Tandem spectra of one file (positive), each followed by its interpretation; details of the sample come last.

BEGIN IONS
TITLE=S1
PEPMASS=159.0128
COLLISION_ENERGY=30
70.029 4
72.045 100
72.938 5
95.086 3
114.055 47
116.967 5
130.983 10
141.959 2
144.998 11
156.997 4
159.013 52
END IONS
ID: Likely inorganic or metal-containing ion. This scan alone may not settle the call. Confidence 0.78. It comes off at 1732 s.

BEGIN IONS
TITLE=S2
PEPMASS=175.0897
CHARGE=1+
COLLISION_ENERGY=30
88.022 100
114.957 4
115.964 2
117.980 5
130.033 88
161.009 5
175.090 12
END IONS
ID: Likely formula C7H14N2OS ([M+H]+, ion C7H15N2OS+). Confidence 0.89. It comes off at 1731 s.
Fragment ions: 175.090: precursor | 130.033: C5H8NOS+ loss of C2H7N | 88.022: C3H6NS+ loss of C4H9NO
Ranked candidates for C7H14N2OS [M+H]+: N,N-dimethylmorpholine-4-carbothioamide, CN(C)C(=S)N1CCOCC1 (0.36) | other (0.64)

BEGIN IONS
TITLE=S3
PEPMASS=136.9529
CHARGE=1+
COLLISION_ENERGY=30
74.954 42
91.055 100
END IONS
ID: Likely inorganic or metal-containing ion. This scan alone may not settle the call. Confidence 0.78. It comes off at 1730 s.

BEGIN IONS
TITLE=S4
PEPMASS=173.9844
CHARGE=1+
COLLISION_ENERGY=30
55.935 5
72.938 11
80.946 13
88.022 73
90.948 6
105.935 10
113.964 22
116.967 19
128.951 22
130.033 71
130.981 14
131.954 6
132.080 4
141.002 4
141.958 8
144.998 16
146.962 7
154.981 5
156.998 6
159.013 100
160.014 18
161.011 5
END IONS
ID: Likely inorganic or metal-containing ion. This scan alone may not settle the call. Confidence 0.78. The spectrum may be mixed. It comes off at 1730 s.

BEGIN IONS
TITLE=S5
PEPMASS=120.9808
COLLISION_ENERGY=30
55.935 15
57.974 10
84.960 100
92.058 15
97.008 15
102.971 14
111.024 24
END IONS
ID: Likely inorganic or metal-containing ion. This scan alone may not settle the call. Confidence 0.78. It comes off at 1731 s.

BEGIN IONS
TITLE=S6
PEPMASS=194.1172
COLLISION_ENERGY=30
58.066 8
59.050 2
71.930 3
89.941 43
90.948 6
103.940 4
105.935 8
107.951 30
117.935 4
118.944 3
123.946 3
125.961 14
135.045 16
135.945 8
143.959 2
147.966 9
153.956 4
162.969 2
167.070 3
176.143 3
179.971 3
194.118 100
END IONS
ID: Best ion formula, uncertain: C11H16NO2+. It comes off at 1731 s.

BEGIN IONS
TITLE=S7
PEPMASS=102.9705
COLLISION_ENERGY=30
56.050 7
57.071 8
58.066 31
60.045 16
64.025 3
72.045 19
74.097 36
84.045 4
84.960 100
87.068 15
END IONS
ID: Losses from the precursor: H2O to 84.960. It comes off at 1729 s.

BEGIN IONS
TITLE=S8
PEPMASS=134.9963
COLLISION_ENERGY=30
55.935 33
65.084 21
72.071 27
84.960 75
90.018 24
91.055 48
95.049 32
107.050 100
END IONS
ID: Unassigned. It comes off at 1729 s.

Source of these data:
Source: Homo sapiens
Instrument: Agilent 6545 QTOF
Sample: strain: MDA-MB-231; genotype: KDM2B knockdown (shKDM2B); extract: 80% methanol; material: breast cancer cells; chromatography: Reversed phase; Agilent InfityLab Poroshell 120 SB-C18 (100 x 2.1mm, 2.7um)
Dataset: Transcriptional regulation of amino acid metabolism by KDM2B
